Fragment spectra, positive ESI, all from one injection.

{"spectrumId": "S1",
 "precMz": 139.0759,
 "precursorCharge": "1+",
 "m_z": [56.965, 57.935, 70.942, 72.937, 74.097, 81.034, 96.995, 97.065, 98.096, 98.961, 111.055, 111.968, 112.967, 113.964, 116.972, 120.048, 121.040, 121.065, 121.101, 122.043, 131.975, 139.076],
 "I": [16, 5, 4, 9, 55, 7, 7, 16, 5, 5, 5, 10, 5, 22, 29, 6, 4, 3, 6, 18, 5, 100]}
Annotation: Neutral losses: C2H2O to 97.065. Small ions: 121.065 C8H9O+, 111.055 C5H7N2O+, 97.065 C6H9O+, 81.034 C5H5O+, 74.097 C4H12N+. No confident formula. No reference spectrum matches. Eluted at 281 s.

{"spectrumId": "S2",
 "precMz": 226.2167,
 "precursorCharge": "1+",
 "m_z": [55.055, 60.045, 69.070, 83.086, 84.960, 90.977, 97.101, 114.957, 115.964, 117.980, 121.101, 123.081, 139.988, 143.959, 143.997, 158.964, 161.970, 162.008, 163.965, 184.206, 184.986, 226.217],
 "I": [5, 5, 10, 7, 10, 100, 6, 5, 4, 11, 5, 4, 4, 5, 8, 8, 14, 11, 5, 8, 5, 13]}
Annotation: Ion formula probably C14H28NO+. This ion alone may not settle the call. Some main peaks are unassigned, so the spectrum may be mixed. Eluted at 281 s.

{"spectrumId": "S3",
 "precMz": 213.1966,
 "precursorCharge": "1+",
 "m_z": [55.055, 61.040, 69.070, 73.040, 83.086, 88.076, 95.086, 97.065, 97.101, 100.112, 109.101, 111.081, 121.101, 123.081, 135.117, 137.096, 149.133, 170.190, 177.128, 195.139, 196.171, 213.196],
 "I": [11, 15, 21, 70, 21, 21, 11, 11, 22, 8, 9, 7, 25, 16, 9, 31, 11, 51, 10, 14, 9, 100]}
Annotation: C12H25N2O+; most likely C12H24N2O as [M+H]+. No structure assigned. Eluted at 282 s.
Peak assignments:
m/z 213.196 C12H25N2O+ precursor
m/z 196.171 C12H22NO+
m/z 170.190 C11H24N+
m/z 149.133 C11H17+
m/z 135.117 C10H15+
m/z 121.101 C9H13+
m/z 111.081 C7H11O+
m/z 109.101 C8H13+
m/z 100.112 C6H14N+
m/z 97.101 C7H13+
m/z 97.065 C6H9O+
m/z 95.086 C7H11+
m/z 88.076 C4H10NO+
m/z 83.086 C6H11+
m/z 73.040 C2H5N2O+
m/z 69.070 C5H9+
m/z 55.055 C4H7+

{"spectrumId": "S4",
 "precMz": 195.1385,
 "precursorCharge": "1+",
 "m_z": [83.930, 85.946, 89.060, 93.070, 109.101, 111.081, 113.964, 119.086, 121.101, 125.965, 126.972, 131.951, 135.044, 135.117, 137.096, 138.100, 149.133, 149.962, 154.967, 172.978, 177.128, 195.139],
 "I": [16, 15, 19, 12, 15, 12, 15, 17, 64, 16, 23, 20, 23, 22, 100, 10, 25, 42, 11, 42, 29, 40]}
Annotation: C12H19O2+; most likely C12H18O2 as [M+H]+. No structure assigned. Eluted at 283 s.
Peak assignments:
m/z 195.139 C12H19O2+ precursor
m/z 177.128 C12H17O+
m/z 149.133 C11H17+
m/z 137.096 C9H13O+
m/z 135.117 C10H15+
m/z 121.101 C9H13+
m/z 119.086 C9H11+
m/z 111.081 C7H11O+
m/z 109.101 C8H13+
m/z 93.070 C7H9+

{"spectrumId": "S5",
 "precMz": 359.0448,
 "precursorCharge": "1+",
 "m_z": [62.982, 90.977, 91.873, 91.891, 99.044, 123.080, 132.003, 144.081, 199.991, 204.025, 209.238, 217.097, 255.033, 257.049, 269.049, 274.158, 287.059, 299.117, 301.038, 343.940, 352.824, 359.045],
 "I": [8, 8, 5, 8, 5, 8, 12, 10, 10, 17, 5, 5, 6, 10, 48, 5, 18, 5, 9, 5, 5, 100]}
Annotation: Small ions: 144.081 C10H10N+, 99.044 C5H7O2+. Ranked ion formulas (unconfirmed): C15H11N4O5S+ (64% of fragment height). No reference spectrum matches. Eluted at 283 s.

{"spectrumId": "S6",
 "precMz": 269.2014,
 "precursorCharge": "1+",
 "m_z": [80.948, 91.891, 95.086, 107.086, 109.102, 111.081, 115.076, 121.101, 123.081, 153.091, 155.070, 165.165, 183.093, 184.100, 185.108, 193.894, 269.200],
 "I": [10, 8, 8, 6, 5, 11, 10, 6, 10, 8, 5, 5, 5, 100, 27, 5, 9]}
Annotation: Tentatively 6PPD, CC(C)CC(C)Nc1ccc(Nc2ccccc2)cc1 (C18H24N2, [M+H]+). Eluted at 283 s.
Peak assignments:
m/z 269.200 C18H25N2+ precursor
m/z 185.108 C12H13N2+
m/z 184.100 C12H12N2+•
m/z 183.093 C12H11N2+
m/z 165.165 C12H21+
m/z 121.101 C9H13+
m/z 109.102 C8H13+
m/z 107.086 C8H11+
m/z 95.086 C7H11+
Structure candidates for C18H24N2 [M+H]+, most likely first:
6PPD, CC(C)CC(C)Nc1ccc(Nc2ccccc2)cc1 (0.70)
N-(4-Methylpentan-2-yl)-N-phenylbenzene-1,4-diamine, CC(C)CC(C)N(c1ccccc1)c1ccc(N)cc1 (0.17)
4-N-(3-methylpentan-2-yl)-1-N-phenylbenzene-1,4-diamine, CCC(C)C(C)Nc1ccc(Nc2ccccc2)cc1 (0.07)
something else (0.06)

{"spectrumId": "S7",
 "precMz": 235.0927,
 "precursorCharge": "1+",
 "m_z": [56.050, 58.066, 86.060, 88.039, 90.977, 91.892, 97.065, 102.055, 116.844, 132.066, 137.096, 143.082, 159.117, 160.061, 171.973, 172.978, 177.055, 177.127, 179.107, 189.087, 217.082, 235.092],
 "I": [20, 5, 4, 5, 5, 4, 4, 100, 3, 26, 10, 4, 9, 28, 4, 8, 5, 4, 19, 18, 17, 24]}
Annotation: Tentatively Ethylenediaminetriacetic acid, O=C(O)CNCCN(CC(=O)O)CC(=O)O (C8H14N2O6, [M+H]+). Class: Carboxylic acids and derivatives. Eluted at 284 s.
Peak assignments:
m/z 235.092 C8H15N2O6+ precursor
m/z 217.082 C8H13N2O5+
m/z 189.087 C7H13N2O4+
m/z 160.061 C6H10NO4+
m/z 143.082 C6H11N2O2+
m/z 132.066 C5H10NO3+
m/z 102.055 C4H8NO2+
m/z 97.065 C6H9O+
m/z 88.039 C3H6NO2+
m/z 58.066 C3H8N+
m/z 56.050 C3H6N+
Structure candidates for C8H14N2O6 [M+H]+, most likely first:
Ethylenediaminetriacetic acid, O=C(O)CNCCN(CC(=O)O)CC(=O)O (0.68)
something else (0.32)

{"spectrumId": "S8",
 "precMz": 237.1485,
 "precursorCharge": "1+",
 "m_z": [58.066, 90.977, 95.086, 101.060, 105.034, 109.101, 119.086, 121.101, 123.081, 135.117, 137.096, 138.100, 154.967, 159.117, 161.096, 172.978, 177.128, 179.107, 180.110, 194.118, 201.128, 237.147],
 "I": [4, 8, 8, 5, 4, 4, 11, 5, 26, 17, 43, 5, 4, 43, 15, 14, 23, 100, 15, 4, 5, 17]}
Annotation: C14H21O3+; most likely C14H20O3 as [M+H]+. No structure assigned. Eluted at 285 s.
Peak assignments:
m/z 237.147 C14H21O3+ precursor
m/z 201.128 C14H17O+
m/z 179.107 C11H15O2+
m/z 177.128 C12H17O+
m/z 161.096 C11H13O+
m/z 159.117 C12H15+
m/z 137.096 C9H13O+
m/z 135.117 C10H15+
m/z 123.081 C8H11O+
m/z 121.101 C9H13+
m/z 119.086 C9H11+
m/z 109.101 C8H13+
m/z 105.034 C7H5O+
m/z 101.060 C5H9O2+
m/z 95.086 C7H11+
Structure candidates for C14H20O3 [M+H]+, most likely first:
CC(=O)C=C(C)C12OOC(C=C1C)CC2(C)C (0.47)
CC(=O)C=C(C)C12OC1(C)C1OC1CC2(C)C (0.12)
4-[5-(4-oxopentan-2-yl)furan-2-yl]pentan-2-one, CC(=O)CC(C)c1ccc(C(C)CC(C)=O)o1 (0.10)
something else (0.31)

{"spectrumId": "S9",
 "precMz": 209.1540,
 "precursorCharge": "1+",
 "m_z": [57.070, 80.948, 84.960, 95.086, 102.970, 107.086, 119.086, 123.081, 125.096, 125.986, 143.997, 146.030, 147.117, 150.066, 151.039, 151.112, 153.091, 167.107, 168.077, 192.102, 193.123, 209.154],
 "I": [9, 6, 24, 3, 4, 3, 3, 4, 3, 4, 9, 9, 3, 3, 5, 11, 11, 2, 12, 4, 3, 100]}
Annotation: The ion is C13H21O2+. This scan alone may not settle the call. Eluted at 285 s.

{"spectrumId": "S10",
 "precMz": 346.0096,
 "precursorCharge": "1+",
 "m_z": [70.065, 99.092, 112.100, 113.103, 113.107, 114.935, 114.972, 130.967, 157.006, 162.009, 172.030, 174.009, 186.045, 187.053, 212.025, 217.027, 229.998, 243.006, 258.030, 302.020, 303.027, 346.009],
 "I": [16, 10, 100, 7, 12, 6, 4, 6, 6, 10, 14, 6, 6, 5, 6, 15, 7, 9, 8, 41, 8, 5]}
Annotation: Neutral losses: CO2 to 302.020. Small ions: 113.107 C6H13N2+, 99.092 C5H11N2+, 70.065 C4H8N+. No confident formula. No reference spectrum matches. Eluted at 286 s.

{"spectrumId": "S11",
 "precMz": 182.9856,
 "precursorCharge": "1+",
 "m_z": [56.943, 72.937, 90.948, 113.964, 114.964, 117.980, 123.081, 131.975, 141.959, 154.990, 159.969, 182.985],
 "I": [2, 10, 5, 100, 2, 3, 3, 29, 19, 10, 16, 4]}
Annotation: Reads as inorganic or metal-containing ion. Eluted at 286 s.

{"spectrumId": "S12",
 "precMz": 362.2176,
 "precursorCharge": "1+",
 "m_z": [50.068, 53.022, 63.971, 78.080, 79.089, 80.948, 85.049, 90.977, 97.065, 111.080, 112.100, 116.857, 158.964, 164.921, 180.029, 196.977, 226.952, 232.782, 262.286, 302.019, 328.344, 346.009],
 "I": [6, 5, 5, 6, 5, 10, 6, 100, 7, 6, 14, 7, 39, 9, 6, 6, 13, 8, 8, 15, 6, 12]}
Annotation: Ion formula probably C17H32NO7+. This scan alone may not settle the call. Some main peaks are unassigned, so the spectrum may be mixed. Eluted at 287 s.

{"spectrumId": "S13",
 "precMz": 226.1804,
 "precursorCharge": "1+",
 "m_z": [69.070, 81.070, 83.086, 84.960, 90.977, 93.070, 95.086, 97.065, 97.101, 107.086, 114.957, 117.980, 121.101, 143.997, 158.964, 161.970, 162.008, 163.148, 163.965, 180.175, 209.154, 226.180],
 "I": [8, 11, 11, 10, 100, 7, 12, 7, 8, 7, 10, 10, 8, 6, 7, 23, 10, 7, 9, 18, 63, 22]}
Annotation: The ion is C13H24NO2+. This scan alone may not settle the call. Eluted at 287 s.

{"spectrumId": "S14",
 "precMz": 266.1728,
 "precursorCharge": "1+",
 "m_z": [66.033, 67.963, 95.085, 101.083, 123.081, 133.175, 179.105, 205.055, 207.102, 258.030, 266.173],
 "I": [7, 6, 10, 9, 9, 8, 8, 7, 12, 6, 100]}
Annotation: C13H25NNaO3+; most likely C13H25NO3 as [M+Na]+. No structure assigned. This ion alone may not settle the call. Eluted at 288 s.
Peak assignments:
m/z 266.173 C13H25NNaO3+ precursor
m/z 179.105 C9H16NaO2+
m/z 123.081 C8H11O+
m/z 95.085 C7H11+
m/z 66.033 C4H4N+

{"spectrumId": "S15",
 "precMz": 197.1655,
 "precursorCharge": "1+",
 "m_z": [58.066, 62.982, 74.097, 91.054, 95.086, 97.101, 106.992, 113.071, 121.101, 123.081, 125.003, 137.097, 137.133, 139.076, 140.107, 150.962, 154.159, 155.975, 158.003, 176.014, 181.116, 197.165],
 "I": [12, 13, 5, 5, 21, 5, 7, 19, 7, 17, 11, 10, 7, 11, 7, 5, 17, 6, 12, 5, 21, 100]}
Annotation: Ion formula probably C11H21N2O+. The call may need more than this one scan. Eluted at 288 s.
Peak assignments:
m/z 197.165 C11H21N2O+ precursor
m/z 154.159 C10H20N+
m/z 140.107 C8H14NO+
m/z 137.133 C10H17+
m/z 137.097 C9H13O+
m/z 123.081 C8H11O+
m/z 121.101 C9H13+
m/z 113.071 C5H9N2O+
m/z 97.101 C7H13+
m/z 95.086 C7H11+
m/z 91.054 C7H7+
m/z 74.097 C4H12N+
m/z 58.066 C3H8N+
Structure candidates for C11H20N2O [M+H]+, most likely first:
(1,7,7-trimethyl-2-bicyclo[2.2.1]heptanyl)urea, CC1(C)C2CCC1(C)C(NC(N)=O)C2 (0.11)
(1,3,3-trimethyl-2-bicyclo[2.2.1]heptanyl)urea, CC12CCC(C1)C(C)(C)C2NC(N)=O (0.10)
something else (0.79)

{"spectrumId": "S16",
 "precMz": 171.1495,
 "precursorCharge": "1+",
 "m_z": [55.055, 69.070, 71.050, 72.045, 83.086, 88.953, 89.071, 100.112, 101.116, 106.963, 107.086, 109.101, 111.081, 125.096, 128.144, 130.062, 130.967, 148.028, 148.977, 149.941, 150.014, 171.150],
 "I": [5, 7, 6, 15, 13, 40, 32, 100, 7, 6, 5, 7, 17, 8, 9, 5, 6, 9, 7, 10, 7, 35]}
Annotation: C9H19N2O+; most likely C9H18N2O as [M+H]+. No structure assigned. Eluted at 289 s.
Peak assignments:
m/z 171.150 C9H19N2O+ precursor
m/z 128.144 C8H18N+
m/z 125.096 C8H13O+
m/z 111.081 C7H11O+
m/z 109.101 C8H13+
m/z 107.086 C8H11+
m/z 100.112 C6H14N+
m/z 89.071 C3H9N2O+
m/z 83.086 C6H11+
m/z 72.045 C3H6NO+
m/z 71.050 C4H7O+
m/z 69.070 C5H9+
m/z 55.055 C4H7+
Structure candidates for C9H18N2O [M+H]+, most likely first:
2-amino-N-cyclohexylpropanamide, CC(N)C(=O)NC1CCCCC1 (0.20)
something else (0.80)

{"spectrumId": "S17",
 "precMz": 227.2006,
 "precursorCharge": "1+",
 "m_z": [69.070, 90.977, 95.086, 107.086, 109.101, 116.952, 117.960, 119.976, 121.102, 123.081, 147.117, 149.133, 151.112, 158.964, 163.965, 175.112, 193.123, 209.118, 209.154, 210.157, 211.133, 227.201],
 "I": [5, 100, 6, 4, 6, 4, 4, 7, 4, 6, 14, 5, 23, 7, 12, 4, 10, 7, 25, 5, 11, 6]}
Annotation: The ion is C14H27O2+. This scan alone may not settle the call. Some main peaks are unassigned, so the spectrum may be mixed. Eluted at 289 s.

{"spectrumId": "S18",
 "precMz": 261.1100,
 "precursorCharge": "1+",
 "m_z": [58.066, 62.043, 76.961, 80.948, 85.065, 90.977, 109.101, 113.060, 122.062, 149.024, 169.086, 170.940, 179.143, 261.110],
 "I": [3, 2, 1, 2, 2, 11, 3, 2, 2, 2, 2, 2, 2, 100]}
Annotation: Ion formula probably C13H18NaO4+. This ion alone may not settle the call. Eluted at 290 s.

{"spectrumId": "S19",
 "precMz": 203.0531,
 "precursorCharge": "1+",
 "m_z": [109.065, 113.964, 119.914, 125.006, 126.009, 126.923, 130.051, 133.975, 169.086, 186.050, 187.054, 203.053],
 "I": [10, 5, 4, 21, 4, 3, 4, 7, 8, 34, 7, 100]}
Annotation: Tentatively Diphenylsulfoxide, [O-][S+](c1ccccc1)c1ccccc1 (C12H10OS, [M+H]+). This scan alone may not settle the call. Eluted at 291 s.
Peak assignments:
m/z 203.053 C12H11OS+ precursor
m/z 186.050 C12H10S+•
m/z 125.006 C6H5OS+
Structure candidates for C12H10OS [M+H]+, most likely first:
Diphenylsulfoxide, [O-][S+](c1ccccc1)c1ccccc1 (0.69)
something else (0.31)

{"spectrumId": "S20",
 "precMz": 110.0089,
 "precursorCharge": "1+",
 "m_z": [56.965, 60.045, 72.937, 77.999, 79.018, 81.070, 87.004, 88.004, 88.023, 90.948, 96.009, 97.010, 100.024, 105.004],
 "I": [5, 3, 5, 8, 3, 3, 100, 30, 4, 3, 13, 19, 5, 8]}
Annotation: Likely magnesium adduct ion: MgC3H4NO2+. Eluted at 292 s.

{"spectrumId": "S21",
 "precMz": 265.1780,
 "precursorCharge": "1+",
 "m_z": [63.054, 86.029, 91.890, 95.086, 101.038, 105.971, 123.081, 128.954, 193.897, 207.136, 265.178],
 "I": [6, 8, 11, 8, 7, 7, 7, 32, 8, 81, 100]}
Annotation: Ion formula probably C14H26NaO3+. This scan alone may not settle the call. Eluted at 293 s.
Peak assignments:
m/z 265.178 C14H26NaO3+ precursor
m/z 207.136 C11H20NaO2+
m/z 123.081 C8H11O+
m/z 95.086 C7H11+

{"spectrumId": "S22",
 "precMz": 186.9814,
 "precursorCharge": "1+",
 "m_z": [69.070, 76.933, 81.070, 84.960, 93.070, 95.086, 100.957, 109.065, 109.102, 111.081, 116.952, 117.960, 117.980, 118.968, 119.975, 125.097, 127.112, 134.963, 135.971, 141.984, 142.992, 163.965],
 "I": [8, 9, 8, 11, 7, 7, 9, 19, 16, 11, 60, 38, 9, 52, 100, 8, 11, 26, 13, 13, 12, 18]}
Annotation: Reads as inorganic or metal-containing ion. Eluted at 293 s.

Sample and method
Organism: Rattus norvegicus
Acquired on: Q Exactive
Sample metadata: sex: male
Dataset: Nicotine Feeding Response Metabolomics
Repository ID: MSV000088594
